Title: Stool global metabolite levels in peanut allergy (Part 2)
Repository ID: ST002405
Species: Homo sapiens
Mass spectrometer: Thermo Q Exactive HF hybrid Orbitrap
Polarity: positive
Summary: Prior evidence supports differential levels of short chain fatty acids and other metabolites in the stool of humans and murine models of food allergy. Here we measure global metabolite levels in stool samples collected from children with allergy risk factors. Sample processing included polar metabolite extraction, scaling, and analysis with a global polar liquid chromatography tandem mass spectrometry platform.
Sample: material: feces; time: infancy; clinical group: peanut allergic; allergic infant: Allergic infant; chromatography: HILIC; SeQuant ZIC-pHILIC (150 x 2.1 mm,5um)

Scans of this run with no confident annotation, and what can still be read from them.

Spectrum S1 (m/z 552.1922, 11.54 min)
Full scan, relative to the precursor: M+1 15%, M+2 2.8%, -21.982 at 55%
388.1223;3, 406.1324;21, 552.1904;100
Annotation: [M+Na]+ of C20H35NO15; probably Glycan A-Trisaccharide, CC(=O)NC1C(OC2C(O)C(CO)OC(O)C2OC2OC(C)C(O)C(O)C2O)OC(CO)C(O)C1O or a near isomer. Likely class: Organooxygen compounds. A better scan would help confirm this.
Peaks:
  552.1904 precursor
  406.1324 C14H25NNaO11+
  388.1223 C14H23NNaO10+
Possible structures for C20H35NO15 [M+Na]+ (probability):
  Glycan A-Trisaccharide, CC(=O)NC1C(OC2C(O)C(CO)OC(O)C2OC2OC(C)C(O)C(O)C2O)OC(CO)C(O)C1O (0.21)
  Glycan Le-A Trisaccharide, CC(=O)NC1C(O)OC(CO)C(OC2OC(C)C(O)C(O)C2O)C1OC1OC(CO)C(O)C(O)C1O (0.14)
  CC(=O)NC1C(O)OC(CO)C(OC2OC(CO)C(O)C(OC3OC(C)C(O)C(O)C3O)C2O)C1O (0.11)
  CC(=O)NC1C(O)OC(COC2OC(C)C(O)C(O)C2O)C(O)C1OC1OC(CO)C(O)C(O)C1O (0.07)
  3-deoxy-Gal-(1->3)-Gal-(1->4)-Glc-NHAc, CC(=O)NC1OC(CO)C(OC2OC(CO)C(O)C(OC3OC(CO)C(O)CC3O)C2O)C(O)C1O (0.04)
  other (0.43)

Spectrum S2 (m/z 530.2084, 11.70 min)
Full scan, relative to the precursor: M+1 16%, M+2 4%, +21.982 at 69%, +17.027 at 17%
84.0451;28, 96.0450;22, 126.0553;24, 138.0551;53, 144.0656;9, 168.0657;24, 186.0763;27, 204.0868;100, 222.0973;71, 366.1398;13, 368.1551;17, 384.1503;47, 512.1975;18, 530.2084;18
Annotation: Tentatively globo-H, CC(=O)NC1C(O)OC(CO)C(O)C1OC1OC(CO)C(O)C(O)C1OC1OC(C)C(O)C(O)C1O or a related isomer (C20H35NO15, [M+H]+).
Peaks:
  530.2084 precursor
  512.1975 C20H34NO14+ (H2O lost)
  384.1503 C14H26NO11+
  368.1551 C14H26NO10+
  366.1398 C14H24NO10+
  222.0973 C8H16NO6+
  204.0868 C8H14NO5+
  186.0763 C8H12NO4+
  168.0657 C8H10NO3+
  144.0656 C6H10NO3+
  138.0551 C7H8NO2+
  126.0553 C6H8NO2+
  96.0450 C5H6NO+
  84.0451 C4H6NO+
Possible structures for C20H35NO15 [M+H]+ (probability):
  Glycan Le-X Trisaccharide, CC(=O)NC1C(O)OC(CO)C(OC2OC(CO)C(O)C(O)C2O)C1OC1OC(C)C(O)C(O)C1O (0.10)
  globo-H, CC(=O)NC1C(O)OC(CO)C(O)C1OC1OC(CO)C(O)C(O)C1OC1OC(C)C(O)C(O)C1O (0.07)
  Lewis X Trisaccharide, CC(=O)NC(C=O)C(OC1OC(C)C(O)C(O)C1O)C(OC1OC(CO)C(O)C(O)C1O)C(O)CO (0.05)
  Glycan Le-A Trisaccharide, CC(=O)NC1C(O)OC(CO)C(OC2OC(C)C(O)C(O)C2O)C1OC1OC(CO)C(O)C(O)C1O (0.04)
  CC(=O)NC(C=O)C(OC1OC(CO)C(O)C(O)C1O)C(OC1OC(C)C(O)C(O)C1O)C(O)CO (0.03)
  other (0.71)

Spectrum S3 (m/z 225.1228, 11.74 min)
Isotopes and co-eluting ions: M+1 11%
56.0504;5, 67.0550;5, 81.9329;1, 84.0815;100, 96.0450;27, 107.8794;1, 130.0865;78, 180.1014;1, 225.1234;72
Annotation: Composition C11H17N2O3+; not identified further.
Peaks:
  225.1234 precursor
  130.0865 C6H12NO2+ (C5H5NO lost)
  96.0450 C5H6NO+
  84.0815 C5H10N+
  67.0550 C5H7+
  56.0504 C3H6N+
Possible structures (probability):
  2-amino-6-(3-hydroxypyridin-1-ium-1-yl)hexanoic acid, NC(CCCC[n+]1cccc(O)c1)C(=O)O as [M]+ (0.30)
  NC(CCCCn1ccc(=O)cc1)C(=O)O as [M+H]+ (in silico) (0.04)
  other (0.66)

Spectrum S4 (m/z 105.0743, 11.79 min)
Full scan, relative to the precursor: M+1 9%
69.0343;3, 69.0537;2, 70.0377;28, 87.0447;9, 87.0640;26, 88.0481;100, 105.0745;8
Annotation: Losses from the precursor: NH3 to 88.0481, H2O to 87.0640, H2O + NH3 to 70.0377. No formula scored well. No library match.

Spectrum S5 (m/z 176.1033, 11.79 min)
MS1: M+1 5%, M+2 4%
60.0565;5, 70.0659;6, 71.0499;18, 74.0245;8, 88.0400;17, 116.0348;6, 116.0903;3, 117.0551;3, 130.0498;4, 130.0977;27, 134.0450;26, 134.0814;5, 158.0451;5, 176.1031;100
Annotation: Likely formula C6H13N3O3 ([M+H]+, ion C6H14N3O3+).
Peaks:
  176.1031 precursor
  134.0814 C5H12NO3+ (CH2N2 lost)
  130.0977 C5H12N3O+ (CH2O2 lost)
  130.0498 C5H8NO3+ (CH6N2 lost)
  117.0551 C5H9O3+ (CH5N3 lost)
  116.0348 C4H6NO3+ (C2H8N2 lost)
  88.0400 C3H6NO2+ (C3H8N2O lost)
  74.0245 C2H4NO2+
  71.0499 C4H7O+
  70.0659 C4H8N+
Possible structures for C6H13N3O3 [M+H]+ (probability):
  5-Guanidino-2-hydroxypentanoic acid, N=C(N)NCCCC(O)C(=O)O (0.41)
  other (0.59)

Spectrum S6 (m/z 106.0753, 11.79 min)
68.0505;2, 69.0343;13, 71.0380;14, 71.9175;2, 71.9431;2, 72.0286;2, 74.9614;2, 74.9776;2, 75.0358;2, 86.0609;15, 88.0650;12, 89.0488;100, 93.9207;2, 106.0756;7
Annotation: Losses from the precursor: NH3 to 89.0488, H2O to 88.0650, H2O + NH3 to 71.0380. No formula scored well. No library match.

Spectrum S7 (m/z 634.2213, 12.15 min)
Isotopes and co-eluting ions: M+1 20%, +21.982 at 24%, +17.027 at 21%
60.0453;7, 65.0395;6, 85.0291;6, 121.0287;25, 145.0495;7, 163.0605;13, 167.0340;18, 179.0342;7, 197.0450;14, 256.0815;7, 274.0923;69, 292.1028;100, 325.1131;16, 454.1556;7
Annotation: Likely formula C23H39NO19 ([M+H]+, ion C23H40NO19+).
Peaks:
  454.1556 C17H28NO13+
  325.1131 C12H21O10+
  292.1028 C11H18NO8+
  274.0923 C11H16NO7+
  256.0815 C11H14NO6+
  197.0450 C9H9O5+
  179.0342 C9H7O4+
  167.0340 C8H7O4+
  163.0605 C6H11O5+
  145.0495 C6H9O4+
  121.0287 C7H5O2+
  85.0291 C4H5O2+
  65.0395 C5H5+
  60.0453 C2H6NO+
Possible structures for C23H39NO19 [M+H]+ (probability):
  Glycan 3'-Sialyllactose, CC(=O)NC1C(O)CC(OC2C(O)C(CO)OC(OC3C(CO)OC(O)C(O)C3O)C2O)(C(=O)O)OC1C(O)C(O)CO (0.30)
  Glycan 6'-Sialyllactose, CC(=O)NC1C(O)CC(OCC2OC(OC3C(CO)OC(O)C(O)C3O)C(O)C(O)C2O)(C(=O)O)OC1C(O)C(O)CO (0.15)
  3'-Sialyllactose, CC(=O)NC1C(O)CC(OC2C(O)C(CO)OC(OC(C(O)CO)C(O)C(O)C=O)C2O)(C(=O)O)OC1C(O)C(O)CO (0.09)
  CC(=O)NC1C(O)CC(OCC2OC(OC(C(O)CO)C(O)C(O)C=O)C(O)C(O)C2O)(C(=O)O)OC1C(O)C(O)CO (0.06)
  CC(=O)NC1C(O)CC(OC2C(O)C(CO)OC(OC3C(O)C(O)OC(CO)C3O)C2O)(C(=O)O)OC1C(O)C(O)CO (0.04)
  other (0.36)

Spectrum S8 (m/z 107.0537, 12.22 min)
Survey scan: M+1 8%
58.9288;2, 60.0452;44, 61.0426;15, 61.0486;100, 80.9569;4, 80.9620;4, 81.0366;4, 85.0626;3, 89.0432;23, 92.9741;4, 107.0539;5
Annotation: Tentative composition C3H8NO3+. The selected precursor is its M+1 isotope peak.

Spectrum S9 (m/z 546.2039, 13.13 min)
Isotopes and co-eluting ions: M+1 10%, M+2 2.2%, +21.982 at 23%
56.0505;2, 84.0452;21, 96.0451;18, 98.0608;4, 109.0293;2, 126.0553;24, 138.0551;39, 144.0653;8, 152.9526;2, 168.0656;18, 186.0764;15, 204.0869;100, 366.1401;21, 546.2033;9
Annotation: Tentatively beta-Galp-(1->4)-Glcp-(1->3)-GalpNAc, CC(=O)NC1C(O)OC(CO)C(O)C1OC1OC(CO)C(OC2OC(CO)C(O)C(O)C2O)C(O)C1O or a related isomer (C20H35NO16, [M+H]+).
Peaks:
  546.2033 precursor
  366.1401 C14H24NO10+
  204.0869 C8H14NO5+
  186.0764 C8H12NO4+
  168.0656 C8H10NO3+
  144.0653 C6H10NO3+
  138.0551 C7H8NO2+
  126.0553 C6H8NO2+
  96.0451 C5H6NO+
  84.0452 C4H6NO+

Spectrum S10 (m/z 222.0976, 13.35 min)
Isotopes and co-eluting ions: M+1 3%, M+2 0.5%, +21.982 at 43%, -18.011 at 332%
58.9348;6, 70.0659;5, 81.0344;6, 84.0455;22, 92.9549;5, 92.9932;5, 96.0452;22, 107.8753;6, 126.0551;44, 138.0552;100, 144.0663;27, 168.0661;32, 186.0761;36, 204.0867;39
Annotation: [M+H]+ of C8H15NO6; probably N-acetylglucosamine, CC(=O)NC1C(O)OC(CO)C(O)C1O or a near isomer.
Peaks:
  204.0867 C8H14NO5+ (H2O lost)
  186.0761 C8H12NO4+ (2 H2O lost)
  168.0661 C8H10NO3+ (3 H2O lost)
  144.0663 C6H10NO3+ (C2H6O3 lost)
  138.0552 C7H8NO2+ (CH8O4 lost)
  126.0551 C6H8NO2+ (C2H8O4 lost)
  96.0452 C5H6NO+
  84.0455 C4H6NO+
  81.0344 C5H5O+
  70.0659 C4H8N+

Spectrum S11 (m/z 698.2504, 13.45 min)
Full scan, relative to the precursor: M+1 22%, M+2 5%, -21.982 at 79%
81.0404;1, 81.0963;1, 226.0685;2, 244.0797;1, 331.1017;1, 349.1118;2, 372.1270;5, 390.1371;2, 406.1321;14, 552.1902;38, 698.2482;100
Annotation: [M+Na]+ of C26H45NO19; probably Glycan Le-Y Tetra, CC(=O)NC1C(O)OC(CO)C(OC2OC(CO)C(O)C(O)C2OC2OC(C)C(O)C(O)C2O)C1OC1OC(C)C(O)C(O)C1O or a near isomer. Likely class: Organooxygen compounds.
Peaks:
  698.2482 precursor
  552.1902 C20H35NNaO15+
  406.1321 C14H25NNaO11+
  390.1371 C14H25NNaO10+
  372.1270 C14H23NNaO9+
  226.0685 C8H13NNaO5+
Possible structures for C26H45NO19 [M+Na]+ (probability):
  CC(=O)NC(C=O)C(OC1OC(CO)C(O)C(O)C1OC1OC(C)C(O)C(O)C1O)C(OC1OC(C)C(O)C(O)C1O)C(O)CO (0.10)
  Glycan Le-b Tetra, CC(=O)NC1C(O)OC(CO)C(OC2OC(C)C(O)C(O)C2O)C1OC1OC(CO)C(O)C(O)C1OC1OC(C)C(O)C(O)C1O (0.06)
  Glycan Le-Y Tetra, CC(=O)NC1C(O)OC(CO)C(OC2OC(CO)C(O)C(O)C2OC2OC(C)C(O)C(O)C2O)C1OC1OC(C)C(O)C(O)C1O (0.05)
  CC(=O)NC1C(O)OC(CO)C(OC2OC(C)C(O)C(O)C2O)C1OC1OC(CO)C(O)C(OC2OC(C)C(O)C(O)C2O)C1O (0.05)
  other (0.74)

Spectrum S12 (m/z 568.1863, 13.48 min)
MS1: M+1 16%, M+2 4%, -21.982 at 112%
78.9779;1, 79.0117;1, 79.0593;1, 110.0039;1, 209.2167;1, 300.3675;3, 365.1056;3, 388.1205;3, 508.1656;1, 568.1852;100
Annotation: Tentatively Glycan Lacto-N-triaose, CC(=O)NC1C(OC2C(O)C(CO)OC(OC3C(CO)OC(O)C(O)C3O)C2O)OC(CO)C(O)C1O or a related isomer (C20H35NO16, [M+Na]+).
Peaks:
  568.1852 precursor
  508.1656 C18H31NNaO14+ (C2H4O2 lost)
  388.1205 C14H23NNaO10+
  365.1056 C12H22NaO11+
Possible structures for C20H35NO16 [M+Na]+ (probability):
  CC(=O)NC1C(OC2C(CO)OC(OC3OC(CO)C(O)C(O)C3O)C(O)C2O)OC(CO)C(O)C1O (0.16)
  Glycan Lacto-N-triaose, CC(=O)NC1C(OC2C(O)C(CO)OC(OC3C(CO)OC(O)C(O)C3O)C2O)OC(CO)C(O)C1O (0.09)
  CC(=O)NC1C(OC2C(O)C(CO)OC(OC3C(O)OC(CO)C(O)C3O)C2O)OC(CO)C(O)C1O (0.04)
  beta-GlcpNAc-(1->6)-Galp-(1->4)-Glcp, CC(=O)NC1C(OCC2OC(OC3C(CO)OC(O)C(O)C3O)C(O)C(O)C2O)OC(CO)C(O)C1O (0.04)
  alpha-GlcpNAc-(1->3)-[alpha-Glcp-(1->2)]-Galp, CC(=O)NC1C(OC2C(O)C(CO)OC(O)C2OC2OC(CO)C(O)C(O)C2O)OC(CO)C(O)C1O (0.04)
  other (0.63)

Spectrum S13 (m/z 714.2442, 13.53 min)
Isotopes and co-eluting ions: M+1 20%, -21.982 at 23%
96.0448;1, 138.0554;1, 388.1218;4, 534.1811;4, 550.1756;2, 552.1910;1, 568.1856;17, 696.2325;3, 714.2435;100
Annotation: Tentatively alpha-Galp-(1->3)-Galp-(1->4)-[alpha-Fucp-(1->3)]-GlcpNAc, CC(=O)NC1C(O)OC(CO)C(OC2OC(CO)C(O)C(OC3OC(CO)C(O)C(O)C3O)C2O)C1OC1OC(C)C(O)C(O)C1O or a related isomer (C26H45NO20, [M+Na]+).
Peaks:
  714.2435 precursor
  696.2325 C26H43NNaO19+ (H2O lost)
  568.1856 C20H35NNaO16+
  552.1910 C20H35NNaO15+
  550.1756 C20H33NNaO15+
  534.1811 C20H33NNaO14+
  388.1218 C14H23NNaO10+
  138.0554 C7H8NO2+

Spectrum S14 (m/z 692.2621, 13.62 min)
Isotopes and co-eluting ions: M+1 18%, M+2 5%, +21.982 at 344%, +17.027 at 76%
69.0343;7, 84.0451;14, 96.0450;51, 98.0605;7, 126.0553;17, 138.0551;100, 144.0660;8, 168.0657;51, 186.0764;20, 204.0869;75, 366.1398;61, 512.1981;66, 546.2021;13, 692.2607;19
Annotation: Tentatively alpha-Galp-(1->4)-[alpha-Fucp-(1->2)]-Galp-(1->4)-GlcpNAc, CC(=O)NC1C(O)OC(CO)C(OC2OC(CO)C(OC3OC(CO)C(O)C(O)C3O)C(O)C2OC2OC(C)C(O)C(O)C2O)C1O or a related isomer (C26H45NO20, [M+H]+). Likely class: Organooxygen compounds.
Peaks:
  692.2607 precursor
  546.2021 C20H36NO16+
  512.1981 C20H34NO14+
  366.1398 C14H24NO10+
  204.0869 C8H14NO5+
  186.0764 C8H12NO4+
  168.0657 C8H10NO3+
  144.0660 C6H10NO3+
  138.0551 C7H8NO2+
  126.0553 C6H8NO2+
  98.0605 C5H8NO+
  96.0450 C5H6NO+
  84.0451 C4H6NO+
  69.0343 C4H5O+

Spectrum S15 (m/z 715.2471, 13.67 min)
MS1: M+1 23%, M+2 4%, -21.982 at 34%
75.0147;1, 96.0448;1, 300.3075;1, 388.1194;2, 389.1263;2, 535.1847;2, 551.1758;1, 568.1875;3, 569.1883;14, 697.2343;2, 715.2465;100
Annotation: Losses from the precursor: H2O to 697.2343, C6H10O4 to 569.1883, C6H12O6 to 535.1847. No formula scored well. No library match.
